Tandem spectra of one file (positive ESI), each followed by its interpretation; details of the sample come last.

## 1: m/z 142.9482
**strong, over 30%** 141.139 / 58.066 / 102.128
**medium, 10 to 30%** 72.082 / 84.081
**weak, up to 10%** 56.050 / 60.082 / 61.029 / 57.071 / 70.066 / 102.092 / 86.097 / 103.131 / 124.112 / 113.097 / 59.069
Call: Not annotated. Retention time: 119 s. Collision energy 30.

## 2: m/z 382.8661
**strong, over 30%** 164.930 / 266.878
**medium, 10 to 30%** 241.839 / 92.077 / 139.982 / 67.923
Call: Reads as inorganic or metal-containing ion. This scan alone may not settle the call. Retention time: 117 s. Collision energy 30.

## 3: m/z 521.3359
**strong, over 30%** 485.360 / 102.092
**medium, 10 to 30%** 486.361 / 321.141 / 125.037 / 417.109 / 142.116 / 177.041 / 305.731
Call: Mass differences fit HCl to 485.360. Small ions: 102.092 C5H12NO+. Retention time: 113 s. Collision energy 30.

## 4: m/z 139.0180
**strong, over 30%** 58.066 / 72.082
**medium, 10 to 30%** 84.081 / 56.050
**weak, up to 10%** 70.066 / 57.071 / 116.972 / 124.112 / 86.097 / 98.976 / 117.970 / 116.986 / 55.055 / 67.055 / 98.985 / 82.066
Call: No confident match or formula. The spectrum may be mixed. Retention time: 123 s. Collision energy 30.

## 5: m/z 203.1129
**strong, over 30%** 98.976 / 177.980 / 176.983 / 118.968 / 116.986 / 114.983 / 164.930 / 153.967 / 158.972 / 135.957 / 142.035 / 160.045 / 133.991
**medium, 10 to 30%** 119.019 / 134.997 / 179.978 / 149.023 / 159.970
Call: No confident match or formula. The spectrum may be mixed. Retention time: 111 s. Collision energy 30.

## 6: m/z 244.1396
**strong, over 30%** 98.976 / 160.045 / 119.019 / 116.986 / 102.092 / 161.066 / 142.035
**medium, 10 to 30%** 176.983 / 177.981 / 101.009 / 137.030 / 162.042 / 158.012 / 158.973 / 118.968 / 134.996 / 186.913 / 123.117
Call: No annotation. The spectrum may be mixed. Retention time: 115 s. Collision energy 30.

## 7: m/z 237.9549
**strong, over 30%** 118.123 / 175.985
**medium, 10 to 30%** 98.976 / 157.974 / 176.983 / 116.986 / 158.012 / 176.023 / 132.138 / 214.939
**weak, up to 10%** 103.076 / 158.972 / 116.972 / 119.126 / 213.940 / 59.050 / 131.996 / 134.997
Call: No confident match or formula. The spectrum may be mixed. Retention time: 120 s. Collision energy 30.

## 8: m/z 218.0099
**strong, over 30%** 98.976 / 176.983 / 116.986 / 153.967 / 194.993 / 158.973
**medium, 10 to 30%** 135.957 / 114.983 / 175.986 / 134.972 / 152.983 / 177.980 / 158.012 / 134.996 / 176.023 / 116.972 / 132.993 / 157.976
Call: Reads as inorganic or metal-containing ion. The spectrum may be mixed. Retention time: 122 s. Collision energy 30.

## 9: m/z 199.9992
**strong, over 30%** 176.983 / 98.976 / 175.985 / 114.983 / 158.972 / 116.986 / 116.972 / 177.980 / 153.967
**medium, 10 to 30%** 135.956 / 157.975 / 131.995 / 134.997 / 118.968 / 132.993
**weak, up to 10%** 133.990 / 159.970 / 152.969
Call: Reads as inorganic or metal-containing ion. Retention time: 114 s. Collision energy 30.

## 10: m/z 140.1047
**strong, over 30%** 58.066 [C3H8N+ loss of C3H7NaO] / 72.082 [C4H10N+ loss of C2H5NaO]
**medium, 10 to 30%** 84.081 [C5H10N+ loss of CH5NaO] / 56.050 [C3H6N+ loss of C3H9NaO] / 102.128
**weak, up to 10%** 70.066 [C4H8N+ loss of C2H7NaO] / 57.071 [C4H9+ loss of C2H6NNaO] / 116.972 / 138.128 / 98.976 / 124.112 / 86.097 [C5H12N+ loss of CH3NaO] / 113.096 / 55.055 / 138.091 / 118.967 / 117.970 / 116.986
Call: Tentative composition C6H15NNaO+. The spectrum may be mixed. Retention time: 115 s. Collision energy 30.
Candidates for C6H15NO [M+Na]+, with the chance of each: N,N-Diethylethanolamine, CCN(CC)CCO: 0.15 | something else: 0.85

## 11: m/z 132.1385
**strong, over 30%** 132.138 [C7H18NO+ precursor] / 86.097 [C5H12N+ loss of C2H6O] / 90.092 [C4H12NO+ loss of C3H6] / 72.082 [C4H10N+ loss of C3H8O]
**weak, up to 10%** 58.066 [C3H8N+ loss of C4H10O] / 100.112 [C6H14N+ loss of CH4O] / 88.113 [C5H14N+ loss of C2H4O] / 115.136 / 130.159 / 114.128 [C7H16N+ loss of H2O] / 87.100 / 91.095 / 73.089 / 73.085 / 88.076 / 93.037 / 75.027
Call: Likely formula C7H17NO ([M+H]+, ion C7H18NO+). Class: Organonitrogen compounds. Retention time: 124 s. Collision energy 30.
Candidates for C7H17NO [M+H]+, with the chance of each: N-methyl-N-propylpropan-1-amine oxide, CCC[N+](C)([O-])CCC (in silico): 0.13 | something else: 0.87

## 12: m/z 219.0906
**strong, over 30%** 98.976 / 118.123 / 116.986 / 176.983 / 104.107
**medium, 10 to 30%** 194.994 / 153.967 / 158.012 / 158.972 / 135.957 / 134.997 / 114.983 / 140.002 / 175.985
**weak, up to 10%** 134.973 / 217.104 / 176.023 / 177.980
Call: Small ions: 118.123 C6H16NO+, 104.107 C5H14NO+. The spectrum may be mixed. Retention time: 115 s. Collision energy 30.

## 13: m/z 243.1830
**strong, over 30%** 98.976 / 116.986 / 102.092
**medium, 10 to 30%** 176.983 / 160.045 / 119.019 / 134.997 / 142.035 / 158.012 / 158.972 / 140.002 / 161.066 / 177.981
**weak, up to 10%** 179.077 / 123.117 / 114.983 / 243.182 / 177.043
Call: Small ions: 123.117 C9H15+, 102.092 C5H12NO+. Retention time: 112 s. Collision energy 30.

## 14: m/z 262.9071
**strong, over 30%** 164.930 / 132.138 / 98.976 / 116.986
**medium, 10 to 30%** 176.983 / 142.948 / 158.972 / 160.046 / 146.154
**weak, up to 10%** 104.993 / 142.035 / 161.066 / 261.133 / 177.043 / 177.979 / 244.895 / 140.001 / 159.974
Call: Mass differences fit H3PO4 to 164.930. The spectrum may be mixed. Retention time: 115 s. Collision energy 30.

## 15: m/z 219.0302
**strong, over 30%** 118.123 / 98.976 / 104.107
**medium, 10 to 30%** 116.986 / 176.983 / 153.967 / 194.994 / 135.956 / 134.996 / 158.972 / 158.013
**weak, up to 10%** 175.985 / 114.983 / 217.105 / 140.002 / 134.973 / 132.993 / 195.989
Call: Unknown. The spectrum may be mixed. Retention time: 122 s. Collision energy 30.

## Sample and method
Species: Homo sapiens
Instrument: Thermo Q Exactive Orbitrap
Strain: K562
Genotype: IFITM3 overexpression
Material: cultured cells
Sample: group: K562 Oe-IFITM3; chromatography: Reversed phase; ACQUITY UPLC HSS T3 (150 x 2.1mm,1.8um)
Project: IFN-inducible phospholipid levels govern endosomal antiviral immunity
Repository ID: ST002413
